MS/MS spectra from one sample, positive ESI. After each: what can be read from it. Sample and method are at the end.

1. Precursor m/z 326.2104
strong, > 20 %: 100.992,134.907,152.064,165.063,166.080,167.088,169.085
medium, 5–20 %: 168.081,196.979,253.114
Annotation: C21H28NO2+; most likely C21H27NO2 as [M+H]+. No structure assigned. Some main peaks are unassigned, so the spectrum may be mixed. Observed at 3.5 min.

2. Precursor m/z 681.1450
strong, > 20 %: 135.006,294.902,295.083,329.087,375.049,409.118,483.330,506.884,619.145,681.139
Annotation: Likely Rutarensin, COc1cc2cc(Oc3ccc4ccc(=O)oc4c3)c(=O)oc2cc1OC1OC(COC(=O)CC(C)(O)CC(=O)O)C(O)C(O)C1O or a close isomer (C31H30O16, [M+Na]+). Another ion of the same compound would help confirm this. Estimated probability 0.70. Observed at 3.8 min.
Peak formulas, by exact mass: 681.139 C31H30NaO16+ precursor | 619.145 C30H28NaO13+ (CH2O3 lost)

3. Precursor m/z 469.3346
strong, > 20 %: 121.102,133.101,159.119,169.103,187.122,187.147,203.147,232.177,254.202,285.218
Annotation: Ion formula probably C30H45O4+. This scan alone may not settle the call. Some main peaks are unassigned, so the spectrum may be mixed. Observed at 4.7 min.

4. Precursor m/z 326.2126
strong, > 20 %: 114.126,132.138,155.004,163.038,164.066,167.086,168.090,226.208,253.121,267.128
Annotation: Tentatively 3-(diethylamino)propyl 2,2-diphenylacetate, CCN(CC)CCCOC(=O)C(c1ccccc1)c1ccccc1 (C21H27NO2, [M+H]+). Some main peaks are unassigned, so the spectrum may be mixed. Observed at 3.5 min.

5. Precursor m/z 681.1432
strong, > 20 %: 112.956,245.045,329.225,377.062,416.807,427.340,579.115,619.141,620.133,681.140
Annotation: Ion formula probably C31H30NaO16+. Another ion of the same compound would help confirm this. Observed at 3.8 min.

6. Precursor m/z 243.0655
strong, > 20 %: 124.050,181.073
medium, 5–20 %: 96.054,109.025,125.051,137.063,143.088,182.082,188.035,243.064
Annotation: [M+H]+ of C9H11ClN4O2, probably 7-(2-Chloroethyl)theophylline, Cn1c(=O)c2c(ncn2CCCl)n(C)c1=O. Class: Imidazopyrimidines. Estimated probability 0.83. Observed at 3.6 min.
Structure candidates for C9H11ClN4O2 [M+H]+, most likely first: 7-(2-Chloroethyl)theophylline, Cn1c(=O)c2c(ncn2CCCl)n(C)c1=O (0.83) | other (0.17)
Peak formulas, by exact mass: 243.064 C9H12ClN4O2+ precursor | 181.073 C7H9N4O2+ (C2H3Cl lost) | 124.050 C5H6N3O+

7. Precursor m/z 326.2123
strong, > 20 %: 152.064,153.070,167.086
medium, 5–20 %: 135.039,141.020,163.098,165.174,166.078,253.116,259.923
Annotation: C21H28NO2+; most likely C21H27NO2 as [M+H]+. No structure assigned. Class: Benzene and substituted derivatives. Estimated probability 0.88. Observed at 3.7 min.
Structure candidates, most likely first: 3-(diethylamino)propyl 2,2-diphenylacetate, CCN(CC)CCCOC(=O)C(c1ccccc1)c1ccccc1 as [M+H]+ (0.14) | 2-(2,2-diphenylacetyl)oxyethyl-diethyl-methylazanium, CC[N+](C)(CC)CCOC(=O)C(c1ccccc1)c1ccccc1 as [M]+ (0.03) | other (0.83)
Peak formulas, by exact mass: 167.086 C13H11+ | 153.070 C12H9+

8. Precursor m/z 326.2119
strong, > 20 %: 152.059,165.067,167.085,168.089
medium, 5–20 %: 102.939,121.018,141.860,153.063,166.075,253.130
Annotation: Ion formula probably C21H28NO2+. This scan alone may not settle the call. Some main peaks are unassigned, so the spectrum may be mixed. Observed at 3.8 min.

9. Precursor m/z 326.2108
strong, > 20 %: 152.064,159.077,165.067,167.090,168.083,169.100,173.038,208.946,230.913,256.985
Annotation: C21H28NO2+; most likely C21H27NO2 as [M+H]+. No structure assigned. Some main peaks are unassigned, so the spectrum may be mixed. Observed at 3.5 min.

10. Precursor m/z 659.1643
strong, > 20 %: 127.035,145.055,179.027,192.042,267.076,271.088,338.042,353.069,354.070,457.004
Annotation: Ion formula probably C31H31O16+. This scan alone may not settle the call. Observed at 3.7 min.

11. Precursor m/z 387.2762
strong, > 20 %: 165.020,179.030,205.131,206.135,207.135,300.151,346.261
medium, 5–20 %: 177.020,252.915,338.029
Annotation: Ion formula probably C20H36N4NaO2+. This scan alone may not settle the call. Some main peaks are unassigned, so the spectrum may be mixed. Observed at 3.9 min.

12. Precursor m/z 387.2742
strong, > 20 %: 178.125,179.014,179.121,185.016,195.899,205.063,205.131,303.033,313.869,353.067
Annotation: Ion formula probably C20H36N4NaO2+. This scan alone may not settle the call. Some main peaks are unassigned, so the spectrum may be mixed. Observed at 3.9 min.

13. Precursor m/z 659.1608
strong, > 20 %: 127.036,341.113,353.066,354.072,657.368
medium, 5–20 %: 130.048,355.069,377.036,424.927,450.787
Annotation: Likely Rutarensin, COc1cc2cc(Oc3ccc4ccc(=O)oc4c3)c(=O)oc2cc1OC1OC(COC(=O)CC(C)(O)CC(=O)O)C(O)C(O)C1O or a close isomer (C31H30O16, [M+H]+). Observed at 3.7 min.

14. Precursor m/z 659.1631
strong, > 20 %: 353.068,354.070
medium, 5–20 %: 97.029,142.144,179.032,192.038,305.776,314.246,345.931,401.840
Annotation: Likely Rutarensin, COc1cc2cc(Oc3ccc4ccc(=O)oc4c3)c(=O)oc2cc1OC1OC(COC(=O)CC(C)(O)CC(=O)O)C(O)C(O)C1O or a close isomer (C31H30O16, [M+H]+). Class: Coumarins and derivatives. Estimated probability 0.79. Observed at 3.7 min.
Structure candidates for C31H30O16 [M+H]+, most likely first: Rutarensin, COc1cc2cc(Oc3ccc4ccc(=O)oc4c3)c(=O)oc2cc1OC1OC(COC(=O)CC(C)(O)CC(=O)O)C(O)C(O)C1O (0.79) | other (0.21)
Peak formulas, by exact mass: 353.068 C19H13O7+ | 97.029 C5H5O2+

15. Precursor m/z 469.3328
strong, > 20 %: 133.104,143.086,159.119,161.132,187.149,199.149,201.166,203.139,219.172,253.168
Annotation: Ion formula probably C30H45O4+. This scan alone may not settle the call. Some main peaks are unassigned, so the spectrum may be mixed. Observed at 4.7 min.

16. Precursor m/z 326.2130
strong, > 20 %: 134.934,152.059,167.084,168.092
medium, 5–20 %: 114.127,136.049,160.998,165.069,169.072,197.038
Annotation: C21H28NO2+; most likely C21H27NO2 as [M+H]+. No structure assigned. Some main peaks are unassigned, so the spectrum may be mixed. Observed at 3.7 min.

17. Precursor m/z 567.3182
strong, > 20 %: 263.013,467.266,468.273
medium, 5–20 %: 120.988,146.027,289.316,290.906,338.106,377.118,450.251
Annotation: Tentatively COc1ccc(CNC(=O)C(NC(=O)C2CCN(C(=O)C3CCCN3C(=O)OC(C)(C)C)CC2)C(C)C)cc1 or a related isomer (C29H44N4O6, [M+Na]+). Another ion of the same compound would help confirm this. Estimated probability 0.65. Observed at 4.7 min.

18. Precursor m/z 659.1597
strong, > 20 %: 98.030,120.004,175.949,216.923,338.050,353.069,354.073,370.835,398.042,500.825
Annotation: Likely Rutarensin, COc1cc2cc(Oc3ccc4ccc(=O)oc4c3)c(=O)oc2cc1OC1OC(COC(=O)CC(C)(O)CC(=O)O)C(O)C(O)C1O or a close isomer (C31H30O16, [M+H]+). Some main peaks are unassigned, so the spectrum may be mixed. Observed at 3.5 min.

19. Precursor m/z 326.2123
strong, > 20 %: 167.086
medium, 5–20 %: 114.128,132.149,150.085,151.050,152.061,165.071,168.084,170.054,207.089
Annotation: C21H28NO2+; most likely C21H27NO2 as [M+H]+. No structure assigned. Class: Benzene and substituted derivatives. Estimated probability 0.84. Observed at 3.7 min.
Peak formulas, by exact mass: 167.086 C13H11+ | 165.071 C13H9+ | 114.128 C7H16N+

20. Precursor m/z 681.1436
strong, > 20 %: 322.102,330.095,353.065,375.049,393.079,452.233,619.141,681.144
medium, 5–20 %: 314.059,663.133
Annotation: Likely Rutarensin, COc1cc2cc(Oc3ccc4ccc(=O)oc4c3)c(=O)oc2cc1OC1OC(COC(=O)CC(C)(O)CC(=O)O)C(O)C(O)C1O or a close isomer (C31H30O16, [M+Na]+). Class: Coumarins and derivatives. Another ion of the same compound would help confirm this. Estimated probability 0.81. Observed at 4.1 min.
Peak formulas, by exact mass: 681.144 C31H30NaO16+ precursor | 663.133 C31H28NaO15+ (H2O lost) | 619.141 C30H28NaO13+ (CH2O3 lost)

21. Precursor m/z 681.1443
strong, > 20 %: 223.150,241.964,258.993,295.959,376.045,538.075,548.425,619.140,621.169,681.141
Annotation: Ion formula probably C31H30NaO16+. Another ion of the same compound would help confirm this. Some main peaks are unassigned, so the spectrum may be mixed. Observed at 3.8 min.

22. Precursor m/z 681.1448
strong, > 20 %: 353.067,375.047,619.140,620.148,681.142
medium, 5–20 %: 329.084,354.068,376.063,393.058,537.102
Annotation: Likely Rutarensin, COc1cc2cc(Oc3ccc4ccc(=O)oc4c3)c(=O)oc2cc1OC1OC(COC(=O)CC(C)(O)CC(=O)O)C(O)C(O)C1O or a close isomer (C31H30O16, [M+Na]+). Another ion of the same compound would help confirm this. Estimated probability 0.81. Observed at 4.1 min.
Peak formulas, by exact mass: 681.142 C31H30NaO16+ precursor | 619.140 C30H28NaO13+ (CH2O3 lost)

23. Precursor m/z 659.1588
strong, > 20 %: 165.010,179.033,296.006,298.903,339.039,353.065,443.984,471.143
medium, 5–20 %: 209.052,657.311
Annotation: Tentatively Rutarensin, COc1cc2cc(Oc3ccc4ccc(=O)oc4c3)c(=O)oc2cc1OC1OC(COC(=O)CC(C)(O)CC(=O)O)C(O)C(O)C1O or a related isomer (C31H30O16, [M+H]+). Estimated probability 0.65. Observed at 3.5 min.
Structure candidates for C31H30O16 [M+H]+, most likely first: Rutarensin, COc1cc2cc(Oc3ccc4ccc(=O)oc4c3)c(=O)oc2cc1OC1OC(COC(=O)CC(C)(O)CC(=O)O)C(O)C(O)C1O (0.43) | other (0.57)
Peak formulas, by exact mass: 471.143 C28H23O7+ | 179.033 C9H7O4+

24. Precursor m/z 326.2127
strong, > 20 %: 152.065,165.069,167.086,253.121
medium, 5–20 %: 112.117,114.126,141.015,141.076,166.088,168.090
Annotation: C21H28NO2+; most likely C21H27NO2 as [M+H]+. No structure assigned. Estimated probability 0.89. Observed at 3.8 min.
Structure candidates, most likely first: 3-(diethylamino)propyl 2,2-diphenylacetate, CCN(CC)CCCOC(=O)C(c1ccccc1)c1ccccc1 as [M+H]+ (0.18) | 2-(2,2-diphenylacetyl)oxyethyl-diethyl-methylazanium, CC[N+](C)(CC)CCOC(=O)C(c1ccccc1)c1ccccc1 as [M]+ (0.04) | other (0.78)
Peak formulas, by exact mass: 253.121 C17H17O2+ (C4H11N lost) | 167.086 C13H11+ | 166.088 C9H12NO2+ | 165.069 C13H9+

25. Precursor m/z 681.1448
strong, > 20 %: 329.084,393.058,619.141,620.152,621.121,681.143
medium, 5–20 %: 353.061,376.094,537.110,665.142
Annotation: Likely Rutarensin, COc1cc2cc(Oc3ccc4ccc(=O)oc4c3)c(=O)oc2cc1OC1OC(COC(=O)CC(C)(O)CC(=O)O)C(O)C(O)C1O or a close isomer (C31H30O16, [M+Na]+). Class: Coumarins and derivatives. Another ion of the same compound would help confirm this. Estimated probability 0.83. Observed at 4.2 min.
Peak formulas, by exact mass: 681.143 C31H30NaO16+ precursor | 621.121 C29H26NaO14+ (C2H4O2 lost) | 619.141 C30H28NaO13+ (CH2O3 lost) | 537.110 C27H21O12+

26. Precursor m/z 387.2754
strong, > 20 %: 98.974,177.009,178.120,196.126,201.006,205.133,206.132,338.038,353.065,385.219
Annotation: Ion formula probably C20H36N4NaO2+. This scan alone may not settle the call. Some main peaks are unassigned, so the spectrum may be mixed. Observed at 4.0 min.

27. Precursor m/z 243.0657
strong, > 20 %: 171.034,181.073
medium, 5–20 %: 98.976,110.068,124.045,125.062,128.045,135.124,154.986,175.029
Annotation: [M+H]+ of C9H11ClN4O2, probably 7-(2-Chloroethyl)theophylline, Cn1c(=O)c2c(ncn2CCCl)n(C)c1=O. Estimated probability 0.74. Observed at 3.5 min.
Structure candidates for C9H11ClN4O2 [M+H]+, most likely first: 7-(2-Chloroethyl)theophylline, Cn1c(=O)c2c(ncn2CCCl)n(C)c1=O (0.74) | other (0.26)
Peak formulas, by exact mass: 181.073 C7H9N4O2+ (C2H3Cl lost) | 175.029 C6H8ClN2O2+ (C3H4N2 lost) | 171.034 C7H8ClN2O+ (C2H4N2O lost) | 128.045 C4H6N3O2+ | 98.976 C3ClN2+

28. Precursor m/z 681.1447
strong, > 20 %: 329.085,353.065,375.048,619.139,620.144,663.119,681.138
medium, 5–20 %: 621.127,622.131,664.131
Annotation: Tentatively Rutarensin, COc1cc2cc(Oc3ccc4ccc(=O)oc4c3)c(=O)oc2cc1OC1OC(COC(=O)CC(C)(O)CC(=O)O)C(O)C(O)C1O or a related isomer (C31H30O16, [M+Na]+). Estimated probability 0.57. Observed at 4.1 min.
Structure candidates for C31H30O16 [M+Na]+, most likely first: Rutarensin, COc1cc2cc(Oc3ccc4ccc(=O)oc4c3)c(=O)oc2cc1OC1OC(COC(=O)CC(C)(O)CC(=O)O)C(O)C(O)C1O (0.57) | other (0.43)
Peak formulas, by exact mass: 681.138 C31H30NaO16+ precursor | 619.139 C30H28NaO13+ (CH2O3 lost)

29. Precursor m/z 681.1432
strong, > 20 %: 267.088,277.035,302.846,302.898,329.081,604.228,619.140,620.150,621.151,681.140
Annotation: Likely Rutarensin, COc1cc2cc(Oc3ccc4ccc(=O)oc4c3)c(=O)oc2cc1OC1OC(COC(=O)CC(C)(O)CC(=O)O)C(O)C(O)C1O or a close isomer (C31H30O16, [M+Na]+). Class: Coumarins and derivatives. Another ion of the same compound would help confirm this. Estimated probability 0.82. Observed at 4.0 min.
Peak formulas, by exact mass: 681.140 C31H30NaO16+ precursor | 619.140 C30H28NaO13+ (CH2O3 lost) | 267.088 C13H15O6+

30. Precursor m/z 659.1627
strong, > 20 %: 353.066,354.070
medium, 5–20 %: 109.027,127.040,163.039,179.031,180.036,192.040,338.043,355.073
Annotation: Likely Rutarensin, COc1cc2cc(Oc3ccc4ccc(=O)oc4c3)c(=O)oc2cc1OC1OC(COC(=O)CC(C)(O)CC(=O)O)C(O)C(O)C1O or a close isomer (C31H30O16, [M+H]+). Class: Coumarins and derivatives. Estimated probability 0.79. Observed at 3.9 min.
Structure candidates for C31H30O16 [M+H]+, most likely first: Rutarensin, COc1cc2cc(Oc3ccc4ccc(=O)oc4c3)c(=O)oc2cc1OC1OC(COC(=O)CC(C)(O)CC(=O)O)C(O)C(O)C1O (0.79) | other (0.21)
Peak formulas, by exact mass: 353.066 C19H13O7+ | 163.039 C9H7O3+ | 127.040 C6H7O3+ | 109.027 C6H5O2+

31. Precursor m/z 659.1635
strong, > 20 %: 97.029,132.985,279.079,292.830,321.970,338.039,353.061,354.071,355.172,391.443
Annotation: Likely Rutarensin, COc1cc2cc(Oc3ccc4ccc(=O)oc4c3)c(=O)oc2cc1OC1OC(COC(=O)CC(C)(O)CC(=O)O)C(O)C(O)C1O or a close isomer (C31H30O16, [M+H]+). Some main peaks are unassigned, so the spectrum may be mixed. Observed at 3.6 min.

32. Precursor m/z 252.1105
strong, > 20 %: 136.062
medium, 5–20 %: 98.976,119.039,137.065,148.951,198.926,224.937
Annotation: C10H14N5O3+; most likely C10H13N5O3 as [M+H]+. No structure assigned. This scan alone may not settle the call. Estimated probability 0.85. Observed at 0.6 min.
Structure candidates for C10H13N5O3 [M+H]+, most likely first: cordycepin, Nc1ncnc2c1ncn2C1OC(CO)CC1O (0.11) | Oxetanocin A, Nc1ncnc2c1ncn2C1OC(CO)C1CO (0.03) | 5'-deoxyadenosine, CC1OC(n2cnc3c(N)ncnc32)C(O)C1O (0.03) | other (0.83)
Peak formulas, by exact mass: 136.062 C5H6N5+

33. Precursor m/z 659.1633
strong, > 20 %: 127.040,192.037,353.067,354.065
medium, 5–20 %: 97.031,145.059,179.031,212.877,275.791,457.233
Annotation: Likely Rutarensin, COc1cc2cc(Oc3ccc4ccc(=O)oc4c3)c(=O)oc2cc1OC1OC(COC(=O)CC(C)(O)CC(=O)O)C(O)C(O)C1O or a close isomer (C31H30O16, [M+H]+). Class: Coumarins and derivatives. Estimated probability 0.82. Observed at 3.7 min.
Structure candidates for C31H30O16 [M+H]+, most likely first: Rutarensin, COc1cc2cc(Oc3ccc4ccc(=O)oc4c3)c(=O)oc2cc1OC1OC(COC(=O)CC(C)(O)CC(=O)O)C(O)C(O)C1O (0.82) | other (0.18)
Peak formulas, by exact mass: 353.067 C19H13O7+ | 127.040 C6H7O3+

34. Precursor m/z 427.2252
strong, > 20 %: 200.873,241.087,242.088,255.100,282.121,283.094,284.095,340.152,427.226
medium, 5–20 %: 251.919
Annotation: Tentatively Cc1coc2c(C)c3oc(=O)c(CCC(=O)NCCCN4CCOCC4)c(C)c3cc12 or a related isomer (C24H30N2O5, [M+H]+). Class: Coumarins and derivatives. Estimated probability 0.58. Observed at 4.2 min.
Structure candidates for C24H30N2O5 [M+H]+, most likely first: Cc1coc2c(C)c3oc(=O)c(CCC(=O)NCCCN4CCOCC4)c(C)c3cc12 (0.42) | Cc1oc2cc3oc(=O)c(CCC(=O)NCCCN4CCOCC4)c(C)c3cc2c1C (0.31) | Cc1oc2c(c(C)cc3oc(=O)c(CC(=O)NCCCN4CCOCC4)c(C)c32)c1C (0.04) | Cc1oc2c(C)c3oc(=O)c(CC(=O)NCCCN4CCOCC4)c(C)c3cc2c1C (0.04) | other (0.19)
Peak formulas, by exact mass: 427.226 C24H31N2O5+ precursor | 340.152 C20H22NO4+ (C4H9NO lost) | 284.095 C16H14NO4+ | 283.094 C17H15O4+ | 241.087 C15H13O3+

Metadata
MS platform: maXis
Preparation in this study: Compounds diluted from 10 mM DMSO stock to 10 µM in methanol; Kinetex C18 column, 7 min water-acetonitrile gradient with 0.1% formic acid; maXis qTOF, positive ESI, data-dependent MS/MS.
This injection: material: natural product library compound MLS001047529; method: Bruker maXis qTOF, positive ESI, C18 reversed phase LC-MS/MS; run type: standard
Project: NIH Natural Products Library
